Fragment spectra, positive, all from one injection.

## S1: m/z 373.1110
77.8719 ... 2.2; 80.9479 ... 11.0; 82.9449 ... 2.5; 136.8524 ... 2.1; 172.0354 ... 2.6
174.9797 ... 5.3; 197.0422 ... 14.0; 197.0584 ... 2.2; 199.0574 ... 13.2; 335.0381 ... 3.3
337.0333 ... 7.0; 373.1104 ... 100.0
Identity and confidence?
Ion formula C14H22NaO10+; adduct and structure open. Another ion of the same compound would help confirm this. Eluted at 0.4 min.

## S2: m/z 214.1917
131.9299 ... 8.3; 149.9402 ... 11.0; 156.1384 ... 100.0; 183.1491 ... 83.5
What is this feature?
Best ion formula, uncertain: C11H24N3O+. (p = 0.72). Eluted at 3.0 min.

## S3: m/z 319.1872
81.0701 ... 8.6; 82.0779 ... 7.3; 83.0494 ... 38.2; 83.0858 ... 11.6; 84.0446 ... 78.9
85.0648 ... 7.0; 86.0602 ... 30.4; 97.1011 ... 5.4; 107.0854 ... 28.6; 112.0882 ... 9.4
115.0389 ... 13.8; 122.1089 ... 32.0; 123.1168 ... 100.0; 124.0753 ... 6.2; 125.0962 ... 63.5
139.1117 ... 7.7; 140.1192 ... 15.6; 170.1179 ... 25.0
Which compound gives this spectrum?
Ranked ion formulas (unconfirmed): C14H27N2O6+, score 0.87. The first would be C14H26N2O6 as [M+H]+. Under C14H27N2O6+: fragment formulas: 125.0962 C8H13O+, 123.1168 C9H15+, 107.0854 C8H11+, 86.0602 C4H8NO+, 84.0446 C4H6NO+, 83.0494 C5H7O+. Eluted at 4.5 min.

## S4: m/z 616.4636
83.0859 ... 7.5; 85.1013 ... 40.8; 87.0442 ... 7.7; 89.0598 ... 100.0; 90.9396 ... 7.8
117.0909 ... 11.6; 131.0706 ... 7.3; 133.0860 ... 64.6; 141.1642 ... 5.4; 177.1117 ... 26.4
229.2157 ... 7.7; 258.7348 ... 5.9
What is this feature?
Assigned ions: 229.2157 C14H29O2+, 177.1117 C8H17O4+, 133.0860 C6H13O3+, 117.0909 C6H13O2+, 89.0598 C4H9O2+, 85.1013 C6H13+. Tentatively CCCCCCCCCCOCCOCCOCCOCCOCCOCCOCCOCCOCCOCCO or a related isomer (C30H62O11, [M+NH4]+). Class: Organooxygen compounds. (p = 0.61). Eluted at 4.7 min.
Possible structures for C30H62O11 [M+NH4]+ (probability): CCCCCCCCCCOCCOCCOCCOCCOCCOCCOCCOCCOCCOCCO: 61% | not listed: 39%

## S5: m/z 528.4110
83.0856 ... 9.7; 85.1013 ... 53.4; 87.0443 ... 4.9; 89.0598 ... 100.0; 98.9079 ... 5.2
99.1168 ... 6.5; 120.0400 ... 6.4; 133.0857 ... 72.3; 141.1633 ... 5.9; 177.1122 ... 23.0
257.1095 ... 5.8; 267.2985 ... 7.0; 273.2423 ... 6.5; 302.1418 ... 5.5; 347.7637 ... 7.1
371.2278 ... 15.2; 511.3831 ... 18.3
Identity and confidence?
Fragments: 177.1122 C8H17O4+, 133.0857 C6H13O3+, 89.0598 C4H9O2+, 85.1013 C6H13+. Tentatively CCCCCCCCCCOCCOCCOCCOCCOCCOCCOCCOCCO or a related isomer (C26H54O9, [M+NH4]+). (p = 0.68). Eluted at 4.8 min.
Possible structures for C26H54O9 [M+NH4]+ (probability): CCCCCCCCCCOCCOCCOCCOCCOCCOCCOCCOCCO: 68% | not listed: 32%

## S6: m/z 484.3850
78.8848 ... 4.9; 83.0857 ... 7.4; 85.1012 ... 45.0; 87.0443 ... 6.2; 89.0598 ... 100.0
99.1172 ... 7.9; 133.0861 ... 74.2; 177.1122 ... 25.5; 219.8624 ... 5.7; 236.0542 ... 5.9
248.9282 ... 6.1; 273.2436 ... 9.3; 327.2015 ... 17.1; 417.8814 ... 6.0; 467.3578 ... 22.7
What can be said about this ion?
Tentatively CCCCCCCCCCOCCOCCOCCOCCOCCOCCOCCO or a related isomer (C24H50O8, [M+NH4]+). Class: Organooxygen compounds. (p = 0.64). Eluted at 4.8 min.
Possible structures for C24H50O8 [M+NH4]+ (probability): CCCCCCCCCCOCCOCCOCCOCCOCCOCCOCCO: 64% | not listed: 36%

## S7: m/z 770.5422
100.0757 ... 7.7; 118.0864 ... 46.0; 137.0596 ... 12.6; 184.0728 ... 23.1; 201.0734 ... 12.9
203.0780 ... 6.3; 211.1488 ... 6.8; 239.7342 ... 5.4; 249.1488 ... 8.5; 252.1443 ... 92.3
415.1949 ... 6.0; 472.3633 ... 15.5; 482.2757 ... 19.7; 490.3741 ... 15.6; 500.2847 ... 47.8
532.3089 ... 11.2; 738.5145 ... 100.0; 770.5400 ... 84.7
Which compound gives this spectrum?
Precursor loses CH4O to 738.5145. Low-mass fragments fit 118.0864 C5H12NO2+, 100.0757 C5H10NO+. Eluted at 7.5 min.

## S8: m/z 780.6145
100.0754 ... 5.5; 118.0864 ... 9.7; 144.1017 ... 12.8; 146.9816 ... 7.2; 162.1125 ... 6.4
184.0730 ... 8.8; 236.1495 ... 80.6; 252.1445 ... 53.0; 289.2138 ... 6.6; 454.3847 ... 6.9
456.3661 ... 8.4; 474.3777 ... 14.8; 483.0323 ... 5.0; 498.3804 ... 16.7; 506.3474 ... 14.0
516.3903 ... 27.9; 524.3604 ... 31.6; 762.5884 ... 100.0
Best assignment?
Low-mass fragments fit 162.1125 C7H16NO3+, 118.0864 C5H12NO2+. Eluted at 9.0 min.

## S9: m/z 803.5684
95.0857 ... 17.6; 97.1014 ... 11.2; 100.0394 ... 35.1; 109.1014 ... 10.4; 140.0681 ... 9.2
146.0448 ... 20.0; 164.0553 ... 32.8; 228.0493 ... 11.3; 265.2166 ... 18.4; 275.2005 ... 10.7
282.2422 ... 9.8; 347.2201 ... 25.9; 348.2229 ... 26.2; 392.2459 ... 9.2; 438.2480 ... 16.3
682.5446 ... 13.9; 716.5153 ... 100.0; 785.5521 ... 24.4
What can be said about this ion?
Low-mass fragments fit 100.0394 C4H6NO2+, 97.1014 C7H13+, 95.0857 C7H11+. Eluted at 9.0 min.

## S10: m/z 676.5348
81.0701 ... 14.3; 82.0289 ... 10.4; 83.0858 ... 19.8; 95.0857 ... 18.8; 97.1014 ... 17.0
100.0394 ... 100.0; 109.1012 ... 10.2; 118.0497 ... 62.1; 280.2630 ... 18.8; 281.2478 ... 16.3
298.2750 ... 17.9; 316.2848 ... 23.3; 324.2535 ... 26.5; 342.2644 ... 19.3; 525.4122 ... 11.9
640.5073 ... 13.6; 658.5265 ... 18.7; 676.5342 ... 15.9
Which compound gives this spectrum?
Ranked ion formulas (unconfirmed): C37H74NO9+, score 0.81. The first would be C37H73NO9 as [M+H]+. Under C37H74NO9+: assigned ions: 324.2535 C19H34NO3+, 118.0497 C4H8NO3+, 100.0394 C4H6NO2+. Eluted at 9.2 min.

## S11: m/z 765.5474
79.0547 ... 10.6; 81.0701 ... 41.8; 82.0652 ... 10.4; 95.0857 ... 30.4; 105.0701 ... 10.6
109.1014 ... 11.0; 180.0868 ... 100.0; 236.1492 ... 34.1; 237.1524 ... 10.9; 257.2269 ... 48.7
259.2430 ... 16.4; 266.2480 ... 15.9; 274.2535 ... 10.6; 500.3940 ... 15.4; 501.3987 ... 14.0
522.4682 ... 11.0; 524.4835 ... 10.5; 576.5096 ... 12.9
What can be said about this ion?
Low-mass fragments fit 109.1014 C8H13+, 95.0857 C7H11+, 81.0701 C6H9+. Eluted at 9.5 min.

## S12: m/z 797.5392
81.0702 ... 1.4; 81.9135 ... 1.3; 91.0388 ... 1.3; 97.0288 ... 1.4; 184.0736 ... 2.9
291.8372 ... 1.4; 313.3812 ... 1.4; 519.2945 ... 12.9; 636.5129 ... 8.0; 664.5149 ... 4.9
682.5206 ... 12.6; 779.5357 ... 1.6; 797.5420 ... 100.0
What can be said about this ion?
Low-mass fragments fit 97.0288 C5H5O2+, 91.0388 C3H7O3+, 81.0702 C6H9+. Eluted at 9.7 min.

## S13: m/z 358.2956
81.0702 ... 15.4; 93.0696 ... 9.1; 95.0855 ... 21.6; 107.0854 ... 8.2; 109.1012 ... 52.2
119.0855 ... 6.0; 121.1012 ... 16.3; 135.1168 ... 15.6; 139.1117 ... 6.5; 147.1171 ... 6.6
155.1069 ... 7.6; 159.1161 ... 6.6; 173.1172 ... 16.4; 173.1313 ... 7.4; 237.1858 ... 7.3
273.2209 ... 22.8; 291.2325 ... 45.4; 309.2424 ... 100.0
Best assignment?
Assigned ions: 309.2424 C19H33O3+, 291.2325 C19H31O2+, 273.2209 C19H29O+, 173.1172 C9H17O3+, 109.1012 C8H13+, 95.0855 C7H11+. C20H40NO4+; most likely C20H36O4 as [M+NH4]+. No structure assigned. (p = 0.86). Eluted at 10.6 min.

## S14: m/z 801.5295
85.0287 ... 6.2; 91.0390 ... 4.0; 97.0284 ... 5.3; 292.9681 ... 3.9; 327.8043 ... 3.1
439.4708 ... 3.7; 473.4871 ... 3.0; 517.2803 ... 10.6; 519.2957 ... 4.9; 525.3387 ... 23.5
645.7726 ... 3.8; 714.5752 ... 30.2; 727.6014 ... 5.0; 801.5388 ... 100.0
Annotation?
Low-mass fragments fit 97.0284 C5H5O2+, 91.0390 C3H7O3+, 85.0287 C4H5O2+. Eluted at 10.9 min.

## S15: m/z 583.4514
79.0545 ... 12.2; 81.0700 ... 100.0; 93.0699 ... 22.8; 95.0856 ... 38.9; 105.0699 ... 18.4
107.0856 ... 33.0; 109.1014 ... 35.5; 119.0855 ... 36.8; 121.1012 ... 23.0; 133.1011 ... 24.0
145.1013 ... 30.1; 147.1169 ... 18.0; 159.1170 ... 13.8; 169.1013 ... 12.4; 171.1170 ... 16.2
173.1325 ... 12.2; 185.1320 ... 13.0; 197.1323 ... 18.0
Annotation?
Ranked ion formulas (unconfirmed): C41H59O2+, score 0.88. Under C41H59O2+: assigned ions: 119.0855 C9H11+, 109.1014 C8H13+, 95.0856 C7H11+, 81.0700 C6H9+. Eluted at 11.3 min.

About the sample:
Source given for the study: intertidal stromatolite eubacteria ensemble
Acquired on: Q Exactive
Preparation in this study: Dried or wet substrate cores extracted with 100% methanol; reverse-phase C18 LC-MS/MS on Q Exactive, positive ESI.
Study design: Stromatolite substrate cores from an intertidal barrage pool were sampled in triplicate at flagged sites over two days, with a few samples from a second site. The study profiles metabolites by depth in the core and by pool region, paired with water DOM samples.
Time: day 1
Extract: methanol (100%)
Setting: Middle of pool
Material: stromatolite substrate core
Core depth: bottom
Method: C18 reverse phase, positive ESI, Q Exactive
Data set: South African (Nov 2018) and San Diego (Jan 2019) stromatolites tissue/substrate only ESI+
